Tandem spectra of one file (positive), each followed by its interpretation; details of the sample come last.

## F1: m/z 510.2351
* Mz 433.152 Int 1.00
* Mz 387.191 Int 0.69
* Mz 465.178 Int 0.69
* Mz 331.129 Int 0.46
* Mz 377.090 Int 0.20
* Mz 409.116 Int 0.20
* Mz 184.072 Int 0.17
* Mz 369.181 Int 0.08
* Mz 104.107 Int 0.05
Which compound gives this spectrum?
Losses from the precursor: C2H7N to 465.178. Tentative formulas, best first: C31H32N3O4+, score 0.40. Retention 766 s.

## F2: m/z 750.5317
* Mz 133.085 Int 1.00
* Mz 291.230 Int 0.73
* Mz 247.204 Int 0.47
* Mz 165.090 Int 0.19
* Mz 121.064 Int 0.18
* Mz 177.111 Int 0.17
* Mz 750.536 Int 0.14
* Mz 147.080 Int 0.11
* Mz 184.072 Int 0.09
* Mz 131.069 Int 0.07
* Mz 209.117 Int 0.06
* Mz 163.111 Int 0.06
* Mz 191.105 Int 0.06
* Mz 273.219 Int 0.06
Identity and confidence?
Tentative formulas, best first: C39H76NO12+, score 0.61. Under C39H76NO12+: fragment formulas: 291.230 C19H31O2+, 273.219 C19H29O+, 247.204 C17H27O+, 209.117 C12H17O3+, 191.105 C12H15O2+, 177.111 C8H17O4+, 165.090 C10H13O2+, 163.111 C11H15O+, 147.080 C10H11O+, 133.085 C6H13O3+, 131.069 C6H11O3+, 121.064 C8H9O+. Retention 781 s.

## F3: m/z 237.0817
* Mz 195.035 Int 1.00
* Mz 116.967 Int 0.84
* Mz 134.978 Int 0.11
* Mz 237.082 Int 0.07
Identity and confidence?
Reads as calcium adduct ion (CaC8H21O3S+). Retention 767 s.

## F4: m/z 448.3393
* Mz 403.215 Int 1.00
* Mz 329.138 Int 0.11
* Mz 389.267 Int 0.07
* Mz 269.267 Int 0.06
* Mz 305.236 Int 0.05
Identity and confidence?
Tentative composition C27H46NO4+. Some main peaks are unassigned, so the spectrum may be mixed. Retention 808 s.

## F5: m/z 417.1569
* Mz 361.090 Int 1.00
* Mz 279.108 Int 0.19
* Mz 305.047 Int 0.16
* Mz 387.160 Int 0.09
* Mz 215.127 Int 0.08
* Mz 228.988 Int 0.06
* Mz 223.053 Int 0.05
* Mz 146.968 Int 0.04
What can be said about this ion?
Tentative composition C19H31O6P2+. This scan alone may not settle the call. Some main peaks are unassigned, so the spectrum may be mixed. Retention 750 s.

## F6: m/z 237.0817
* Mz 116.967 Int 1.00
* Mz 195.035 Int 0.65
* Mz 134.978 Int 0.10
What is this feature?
Reads as calcium adduct ion (CaC8H21O3S+). Retention 829 s.

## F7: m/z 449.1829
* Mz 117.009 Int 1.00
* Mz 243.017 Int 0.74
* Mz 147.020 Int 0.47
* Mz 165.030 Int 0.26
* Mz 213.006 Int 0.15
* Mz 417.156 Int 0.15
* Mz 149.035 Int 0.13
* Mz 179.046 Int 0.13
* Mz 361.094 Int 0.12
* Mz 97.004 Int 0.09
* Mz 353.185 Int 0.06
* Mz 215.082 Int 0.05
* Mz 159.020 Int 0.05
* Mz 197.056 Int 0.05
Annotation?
Tentative composition C20H35O7P2+. Retention 778 s.
Fragment ions: 417.156: C19H31O6P2+ (CH4O lost); 361.094: C15H23O6P2+ (C5H12O lost); 353.185: C19H30O4P+ (CH5O3P lost); 243.017: C6H13O6P2+; 215.082: C10H16O3P+; 213.006: C5H11O5P2+; 179.046: C6H12O4P+; 165.030: C5H10O4P+; 159.020: C6H8O3P+; 149.035: C5H10O3P+; 147.020: C5H8O3P+; 97.004: CH6O3P+

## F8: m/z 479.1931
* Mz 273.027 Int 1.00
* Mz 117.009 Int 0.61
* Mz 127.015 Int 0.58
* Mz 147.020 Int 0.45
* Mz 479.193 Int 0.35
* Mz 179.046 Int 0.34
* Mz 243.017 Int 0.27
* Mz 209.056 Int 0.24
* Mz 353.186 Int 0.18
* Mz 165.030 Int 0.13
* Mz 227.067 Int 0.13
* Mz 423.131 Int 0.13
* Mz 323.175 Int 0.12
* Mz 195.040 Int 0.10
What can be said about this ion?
Ion C21H37O8P2+, likely [M+H]+ of C21H36O8P2; structure open. Retention 750 s.
Fragment ions: 479.193: C21H37O8P2+ precursor; 423.131: C17H29O8P2+ (C4H8 lost); 353.186: C19H30O4P+ (C2H7O4P lost); 323.175: C18H28O3P+ (C3H9O5P lost); 273.027: C7H15O7P2+; 243.017: C6H13O6P2+; 209.056: C7H14O5P+; 195.040: C6H12O5P+; 179.046: C6H12O4P+; 165.030: C5H10O4P+; 147.020: C5H8O3P+; 127.015: C2H8O4P+
Ranked candidates for C21H36O8P2 [M+H]+: COP(=O)(OC)OCC1(CO)COP(Oc2ccc(C(C)(C)C)cc2C(C)(C)C)OC1 (in silico) 13%; none of these 87%

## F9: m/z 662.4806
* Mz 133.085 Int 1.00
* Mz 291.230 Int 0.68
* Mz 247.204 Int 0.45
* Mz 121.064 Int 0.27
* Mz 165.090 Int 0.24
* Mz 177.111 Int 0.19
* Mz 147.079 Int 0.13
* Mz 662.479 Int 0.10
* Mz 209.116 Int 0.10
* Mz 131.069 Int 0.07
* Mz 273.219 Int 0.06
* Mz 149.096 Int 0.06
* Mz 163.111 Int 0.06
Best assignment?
Ion C35H68NO10+, likely [M+NH4]+ of C35H64O10; structure open. Retention 798 s.
Fragment ions: 662.479: C35H68NO10+ precursor; 291.230: C19H31O2+; 273.219: C19H29O+; 247.204: C17H27O+; 209.116: C12H17O3+; 165.090: C10H13O2+; 163.111: C11H15O+; 149.096: C10H13O+; 147.079: C10H11O+; 131.069: C6H11O3+; 121.064: C8H9O+
Ranked candidates for C35H64O10 [M+NH4]+: CCCCCCCCCc1ccc(OCCOCCOCCOCCOCCOCCOCCOCCOCCOCC)cc1 18%; CCCCCCCCCCCc1ccc(OCCOCCOCCOCCOCCOCCOCCOCCOCCO)cc1 (in silico) 4%; none of these 78%

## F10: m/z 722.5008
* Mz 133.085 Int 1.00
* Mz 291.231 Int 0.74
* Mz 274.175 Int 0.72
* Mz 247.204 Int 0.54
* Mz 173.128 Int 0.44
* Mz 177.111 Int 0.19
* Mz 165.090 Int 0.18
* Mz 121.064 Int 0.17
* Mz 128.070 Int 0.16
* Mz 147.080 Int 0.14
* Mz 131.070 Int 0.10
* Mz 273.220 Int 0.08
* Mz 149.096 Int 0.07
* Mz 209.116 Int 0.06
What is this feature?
[M+NH4]+ of C37H68O12; a weak lead is CCCCCCCCCc1ccc(OCCOCCOCCOCCOCCOCCOCCOCCOCCOCCOCCO)cc1 or something close to it. Retention 763 s.
Fragment ions: 291.231: C19H31O2+; 273.220: C19H29O+; 247.204: C17H27O+; 209.116: C12H17O3+; 177.111: C8H17O4+; 165.090: C10H13O2+; 149.096: C10H13O+; 147.080: C10H11O+; 133.085: C6H13O3+; 131.070: C6H11O3+; 121.064: C8H9O+
Ranked candidates for C37H68O12 [M+NH4]+: CCCCCCCCCc1ccc(OCCOCCOCCOCCOCCOCCOCCOCCOCCOCCOCCO)cc1 32%; CCC(C)CCC(CC)c1ccc(OCCOCCOCCOCCOCCOCCOCCOCCOCCOCCOCCO)cc1 4%; CCCCCCC(C)(C)c1ccc(OCCOCCOCCOCCOCCOCCOCCOCCOCCOCCOCCO)cc1 3%; none of these 61%

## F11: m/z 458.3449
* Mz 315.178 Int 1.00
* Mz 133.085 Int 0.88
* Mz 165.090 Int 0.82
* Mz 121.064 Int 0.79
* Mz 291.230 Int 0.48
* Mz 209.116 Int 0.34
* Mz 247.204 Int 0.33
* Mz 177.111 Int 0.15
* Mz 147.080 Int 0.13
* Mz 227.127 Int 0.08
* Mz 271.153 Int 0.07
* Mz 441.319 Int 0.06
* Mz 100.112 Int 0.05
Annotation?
[M+NH4]+ of C25H44O6; a weak lead is CCCCCCC(C)(C)c1ccc(OCCOCCOCCOCCOCCO)cc1 or something close to it. Class: Benzene and substituted derivatives. Retention 853 s.
Fragment ions: 441.319: C25H45O6+ (NH3 lost); 315.178: C16H27O6+ (C9H21N lost); 271.153: C14H23O5+ (C11H25NO lost); 247.204: C17H27O+; 227.127: C12H19O4+; 209.116: C12H17O3+; 165.090: C10H13O2+; 147.080: C10H11O+; 121.064: C8H9O+
Ranked candidates for C25H44O6 [M+NH4]+: CCCCCCC(C)(C)c1ccc(OCCOCCOCCOCCOCCO)cc1 36%; CCCCCCCCCc1ccc(OCCOCCOCCOCCOCCO)cc1 11%; CCCCCC(C)(CC)c1ccc(OCCOCCOCCOCCOCCO)cc1 4%; CCC(C)CCC(CC)c1ccc(OCCOCCOCCOCCOCCO)cc1 4%; none of these 45%

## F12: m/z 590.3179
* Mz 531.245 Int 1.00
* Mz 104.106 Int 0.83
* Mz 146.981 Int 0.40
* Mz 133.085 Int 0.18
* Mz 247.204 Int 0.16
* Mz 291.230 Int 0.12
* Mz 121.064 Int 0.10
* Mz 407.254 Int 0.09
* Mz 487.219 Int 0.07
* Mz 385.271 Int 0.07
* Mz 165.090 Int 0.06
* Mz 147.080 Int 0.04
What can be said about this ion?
Probably LPC 22:6, C30H50NO7P, as [M+Na]+. Retention 775 s.
Fragment ions: 531.245: C27H41NaO7P+ (C3H9N lost); 487.219: C25H37NaO6P+ (C5H13NO lost); 291.230: C19H31O2+; 247.204: C17H27O+; 165.090: C10H13O2+; 147.080: C10H11O+; 146.981: C2H5NaO4P+; 121.064: C8H9O+; 104.106: C5H14NO+

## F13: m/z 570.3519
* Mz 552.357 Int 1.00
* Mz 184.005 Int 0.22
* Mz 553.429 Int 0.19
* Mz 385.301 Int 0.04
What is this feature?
The ion is C30H53NO7P+. This scan alone may not settle the call. Some main peaks are unassigned, so the spectrum may be mixed. Retention 844 s.

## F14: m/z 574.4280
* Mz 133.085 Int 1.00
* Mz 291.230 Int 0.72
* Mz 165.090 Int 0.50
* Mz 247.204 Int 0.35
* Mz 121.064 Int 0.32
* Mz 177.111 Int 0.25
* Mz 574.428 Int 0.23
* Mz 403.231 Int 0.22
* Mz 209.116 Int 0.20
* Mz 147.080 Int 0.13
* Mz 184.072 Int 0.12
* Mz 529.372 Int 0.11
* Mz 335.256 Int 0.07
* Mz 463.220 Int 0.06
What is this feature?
Tentative composition C31H60NO8+. Retention 825 s.
Fragment ions: 574.428: C31H60NO8+ precursor; 529.372: C29H53O8+ (C2H7N lost); 403.231: C20H35O8+ (C11H25N lost); 291.230: C19H31O2+; 247.204: C17H27O+; 209.116: C12H17O3+; 184.072: C9H12O4+•; 165.090: C10H13O2+; 147.080: C10H11O+; 121.064: C8H9O+

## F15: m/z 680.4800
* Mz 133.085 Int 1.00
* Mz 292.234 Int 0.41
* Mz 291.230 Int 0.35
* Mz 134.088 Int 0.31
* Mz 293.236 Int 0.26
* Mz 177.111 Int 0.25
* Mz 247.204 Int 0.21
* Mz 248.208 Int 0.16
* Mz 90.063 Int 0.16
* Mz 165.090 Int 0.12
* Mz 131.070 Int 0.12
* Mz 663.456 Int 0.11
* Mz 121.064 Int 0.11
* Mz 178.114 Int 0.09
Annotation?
Losses from the precursor: NH3 to 663.456. Small ions: 131.070 C6H11O3+, 121.064 C8H9O+. Retention 800 s.

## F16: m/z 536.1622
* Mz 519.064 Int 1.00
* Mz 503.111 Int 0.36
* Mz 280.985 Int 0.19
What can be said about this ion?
Likely siloxane background ion. This scan alone may not settle the call. Retention 848 s.

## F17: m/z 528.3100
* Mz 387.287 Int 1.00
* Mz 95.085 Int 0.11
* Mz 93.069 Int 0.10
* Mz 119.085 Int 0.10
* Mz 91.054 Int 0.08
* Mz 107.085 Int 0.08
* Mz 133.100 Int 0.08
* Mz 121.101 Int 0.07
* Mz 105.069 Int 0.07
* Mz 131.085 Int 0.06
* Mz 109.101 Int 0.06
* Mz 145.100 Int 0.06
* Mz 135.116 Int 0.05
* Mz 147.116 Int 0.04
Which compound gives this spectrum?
Tentative formulas, best first: C31H46NO4S+, score 0.70. Top candidate: [M+H]+ of C31H45NO4S. Under C31H46NO4S+: fragment formulas: 387.287 C25H39O3+, 147.116 C11H15+, 145.100 C11H13+, 135.116 C10H15+, 133.100 C10H13+, 131.085 C10H11+, 121.101 C9H13+, 119.085 C9H11+, 109.101 C8H13+, 107.085 C8H11+, 105.069 C8H9+, 95.085 C7H11+, 93.069 C7H9+, 91.054 C7H7+. Retention 837 s.

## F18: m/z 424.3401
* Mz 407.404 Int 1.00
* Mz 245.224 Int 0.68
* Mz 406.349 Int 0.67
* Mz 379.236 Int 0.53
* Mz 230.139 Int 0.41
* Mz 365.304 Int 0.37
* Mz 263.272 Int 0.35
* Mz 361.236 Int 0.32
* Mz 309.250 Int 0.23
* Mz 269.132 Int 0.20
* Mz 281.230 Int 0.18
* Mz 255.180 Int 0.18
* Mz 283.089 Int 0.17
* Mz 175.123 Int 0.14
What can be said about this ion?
Tentative composition C25H46NO4+. This scan alone may not settle the call. Retention 846 s.

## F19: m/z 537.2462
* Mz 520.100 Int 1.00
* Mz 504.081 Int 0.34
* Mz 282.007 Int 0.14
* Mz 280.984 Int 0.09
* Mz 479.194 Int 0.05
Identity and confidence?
Likely siloxane background ion. This scan alone may not settle the call. Retention 780 s.

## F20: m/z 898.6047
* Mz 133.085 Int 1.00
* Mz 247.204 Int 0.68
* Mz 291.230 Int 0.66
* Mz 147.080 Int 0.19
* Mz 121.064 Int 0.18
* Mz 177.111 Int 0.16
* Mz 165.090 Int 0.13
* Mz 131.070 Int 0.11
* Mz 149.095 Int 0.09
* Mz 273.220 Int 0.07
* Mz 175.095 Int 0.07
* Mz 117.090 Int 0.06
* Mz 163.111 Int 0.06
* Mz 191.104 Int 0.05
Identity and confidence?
[M+NH4]+ of C45H84O16; a weak lead is CCCCCCCCCc1ccc(OCCOCCOCCOCCOCCOCCOCCOCCOCCOCCOCCOCCOCCOCCOCCO)cc1 or something close to it. Retention 746 s.
Fragment ions: 291.230: C19H31O2+; 273.220: C19H29O+; 247.204: C17H27O+; 177.111: C8H17O4+; 175.095: C8H15O4+; 165.090: C10H13O2+; 163.111: C11H15O+; 149.095: C10H13O+; 147.080: C10H11O+; 133.085: C6H13O3+; 131.070: C6H11O3+; 121.064: C8H9O+; 117.090: C6H13O2+
Ranked candidates for C45H84O16 [M+NH4]+: CCCCCCCCCc1ccc(OCCOCCOCCOCCOCCOCCOCCOCCOCCOCCOCCOCCOCCOCCOCCO)cc1 13%; CCCCCC(C)(CC)c1ccc(OCCOCCOCCOCCOCCOCCOCCOCCOCCOCCOCCOCCOCCOCCOCCO)cc1 4%; none of these 83%

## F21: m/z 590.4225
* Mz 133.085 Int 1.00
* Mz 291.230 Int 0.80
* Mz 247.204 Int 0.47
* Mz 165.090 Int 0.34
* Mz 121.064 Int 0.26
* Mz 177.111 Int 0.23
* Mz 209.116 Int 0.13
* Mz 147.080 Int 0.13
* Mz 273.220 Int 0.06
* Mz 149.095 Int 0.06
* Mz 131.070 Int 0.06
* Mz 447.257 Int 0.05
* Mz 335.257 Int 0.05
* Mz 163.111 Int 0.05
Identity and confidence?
[M+NH4]+ of C31H56O9; a weak lead is CCCCCCCCCc1ccc(OCCOCCOCCOCCOCCOCCOCCOCCO)cc1 or something close to it. Retention 832 s.
Fragment ions: 447.257: C22H39O9+ (C9H21N lost); 291.230: C19H31O2+; 273.220: C19H29O+; 247.204: C17H27O+; 209.116: C12H17O3+; 165.090: C10H13O2+; 163.111: C11H15O+; 149.095: C10H13O+; 147.080: C10H11O+; 131.070: C6H11O3+; 121.064: C8H9O+
Ranked candidates for C31H56O9 [M+NH4]+: CCCCCCCCCc1ccc(OCCOCCOCCOCCOCCOCCOCCOCCO)cc1 25%; CCCCCCC(C)(C)c1ccc(OCCOCCOCCOCCOCCOCCOCCOCCO)cc1 6%; CCC(C)CCC(CC)c1ccc(OCCOCCOCCOCCOCCOCCOCCOCCO)cc1 4%; CCCCC(CCCC)c1ccc(OCCOCCOCCOCCOCCOCCOCCOCCO)cc1 4%; CCCCCC(C)(CC)c1ccc(OCCOCCOCCOCCOCCOCCOCCOCCO)cc1 3%; none of these 58%

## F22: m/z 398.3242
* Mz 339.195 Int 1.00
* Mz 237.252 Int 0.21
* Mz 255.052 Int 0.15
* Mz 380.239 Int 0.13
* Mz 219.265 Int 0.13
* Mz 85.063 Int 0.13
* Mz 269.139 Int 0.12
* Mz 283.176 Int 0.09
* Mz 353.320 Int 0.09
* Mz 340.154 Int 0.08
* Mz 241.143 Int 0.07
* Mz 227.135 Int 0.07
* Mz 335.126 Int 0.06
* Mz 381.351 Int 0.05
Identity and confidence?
Tentative composition C23H44NO4+. Some main peaks are unassigned, so the spectrum may be mixed. Retention 777 s.

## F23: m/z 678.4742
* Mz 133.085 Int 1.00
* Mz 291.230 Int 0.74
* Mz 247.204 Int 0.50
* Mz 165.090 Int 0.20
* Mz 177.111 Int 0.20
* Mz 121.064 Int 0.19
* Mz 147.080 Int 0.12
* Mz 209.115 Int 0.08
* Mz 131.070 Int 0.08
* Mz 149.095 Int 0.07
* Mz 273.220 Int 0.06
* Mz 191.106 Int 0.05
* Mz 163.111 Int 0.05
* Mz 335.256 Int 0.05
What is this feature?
[M+NH4]+ of C35H64O11; a weak lead is CCCCCCCCCc1ccc(OCCOCCOCCOCCOCCOCCOCCOCCOCCOCCO)cc1 or something close to it. Class: Phenol ethers. Retention 774 s.
Fragment ions: 335.256: C21H35O3+; 291.230: C19H31O2+; 273.220: C19H29O+; 247.204: C17H27O+; 209.115: C12H17O3+; 191.106: C12H15O2+; 177.111: C8H17O4+; 165.090: C10H13O2+; 163.111: C11H15O+; 149.095: C10H13O+; 147.080: C10H11O+; 133.085: C6H13O3+; 131.070: C6H11O3+; 121.064: C8H9O+
Ranked candidates for C35H64O11 [M+NH4]+: CCCCCCCCCc1ccc(OCCOCCOCCOCCOCCOCCOCCOCCOCCOCCO)cc1 19%; CC(C)CC(C)CC(C)c1ccc(OCCOCCOCCOCCOCCOCCOCCOCCOCCOCCO)cc1 6%; CCC(C)CCC(CC)c1ccc(OCCOCCOCCOCCOCCOCCOCCOCCOCCOCCO)cc1 6%; CCCCCCC(C)(C)c1ccc(OCCOCCOCCOCCOCCOCCOCCOCCOCCOCCO)cc1 4%; CC(C)CCCCCCc1ccc(OCCOCCOCCOCCOCCOCCOCCOCCOCCOCCO)cc1 3%; none of these 62%

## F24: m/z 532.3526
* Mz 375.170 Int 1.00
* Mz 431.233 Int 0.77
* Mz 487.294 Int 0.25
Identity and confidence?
Losses from the precursor: C2H7N to 487.294. Tentative formulas, best first: C31H51NO4P+, score 0.12. Retention 816 s.

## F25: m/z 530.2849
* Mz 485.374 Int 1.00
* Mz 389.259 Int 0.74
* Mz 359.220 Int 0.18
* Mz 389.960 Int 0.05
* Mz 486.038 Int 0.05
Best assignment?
The ion is C26H45NO8P+. This scan alone may not settle the call. Some main peaks are unassigned, so the spectrum may be mixed. Retention 837 s.

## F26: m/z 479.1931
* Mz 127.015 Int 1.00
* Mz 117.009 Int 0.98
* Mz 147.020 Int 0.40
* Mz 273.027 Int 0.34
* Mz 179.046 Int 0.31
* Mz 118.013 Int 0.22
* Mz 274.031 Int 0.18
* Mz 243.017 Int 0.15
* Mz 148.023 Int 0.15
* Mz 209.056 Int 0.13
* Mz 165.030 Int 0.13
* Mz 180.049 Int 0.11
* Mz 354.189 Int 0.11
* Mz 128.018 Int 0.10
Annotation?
Ion C21H37O8P2+, likely [M+H]+ of C21H36O8P2; structure open. Retention 814 s.
Fragment ions: 273.027: C7H15O7P2+; 243.017: C6H13O6P2+; 209.056: C7H14O5P+; 179.046: C6H12O4P+; 165.030: C5H10O4P+; 147.020: C5H8O3P+; 127.015: C2H8O4P+
Ranked candidates for C21H36O8P2 [M+H]+: COP(=O)(OC)OCC1(CO)COP(Oc2ccc(C(C)(C)C)cc2C(C)(C)C)OC1 (in silico) 13%; none of these 87%

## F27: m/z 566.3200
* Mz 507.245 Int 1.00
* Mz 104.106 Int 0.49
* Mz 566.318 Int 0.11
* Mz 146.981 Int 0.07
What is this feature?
Probably LPC 20:4, C28H50NO7P, as [M+Na]+. Retention 789 s.
Fragment ions: 566.318: C28H50NNaO7P+ precursor; 507.245: C25H41NaO7P+ (C3H9N lost); 146.981: C2H5NaO4P+; 104.106: C5H14NO+

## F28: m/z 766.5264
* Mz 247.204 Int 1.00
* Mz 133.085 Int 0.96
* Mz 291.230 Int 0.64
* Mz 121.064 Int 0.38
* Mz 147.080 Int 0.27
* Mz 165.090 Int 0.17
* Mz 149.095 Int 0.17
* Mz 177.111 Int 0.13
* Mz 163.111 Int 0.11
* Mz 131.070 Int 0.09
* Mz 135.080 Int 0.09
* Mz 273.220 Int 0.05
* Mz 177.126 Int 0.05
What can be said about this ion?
[M+NH4]+ of C39H72O13; a weak lead is CCCCCCCCCc1ccc(OCCOCCOCCOCCOCCOCCOCCOCCOCCOCCOCCOCCO)cc1 or something close to it. Class: Phenol ethers. Retention 759 s.
Fragment ions: 291.230: C19H31O2+; 273.220: C19H29O+; 247.204: C17H27O+; 177.126: C12H17O+; 177.111: C8H17O4+; 165.090: C10H13O2+; 163.111: C11H15O+; 149.095: C10H13O+; 147.080: C10H11O+; 135.080: C9H11O+; 133.085: C6H13O3+; 131.070: C6H11O3+; 121.064: C8H9O+
Ranked candidates for C39H72O13 [M+NH4]+: CCCCCCCCCc1ccc(OCCOCCOCCOCCOCCOCCOCCOCCOCCOCCOCCOCCO)cc1 29%; CCC(C)CCC(CC)c1ccc(OCCOCCOCCOCCOCCOCCOCCOCCOCCOCCOCCOCCO)cc1 4%; CCCCCCC(C)(C)c1ccc(OCCOCCOCCOCCOCCOCCOCCOCCOCCOCCOCCOCCO)cc1 3%; none of these 64%

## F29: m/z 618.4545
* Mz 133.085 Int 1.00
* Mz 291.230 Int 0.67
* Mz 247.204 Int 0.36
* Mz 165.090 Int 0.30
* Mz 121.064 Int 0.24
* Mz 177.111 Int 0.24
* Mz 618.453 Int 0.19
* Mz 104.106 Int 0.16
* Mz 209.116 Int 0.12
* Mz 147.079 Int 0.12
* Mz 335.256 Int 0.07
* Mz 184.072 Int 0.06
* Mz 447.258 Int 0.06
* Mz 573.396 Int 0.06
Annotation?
Tentative formulas, best first: C33H64NO9+, score 0.61. Under C33H64NO9+: fragment formulas: 573.396 C31H57O9+, 447.258 C22H39O9+, 335.256 C21H35O3+, 291.230 C19H31O2+, 247.204 C17H27O+, 209.116 C12H17O3+, 165.090 C10H13O2+, 147.079 C10H11O+, 121.064 C8H9O+. Retention 809 s.

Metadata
Source: Mus musculus
MS platform: LTQ Orbitrap Velos
Run details: time: 2 days; method: lipidomics LC-MS/MS positive mode, LTQ Orbitrap Velos; material: lung
Study: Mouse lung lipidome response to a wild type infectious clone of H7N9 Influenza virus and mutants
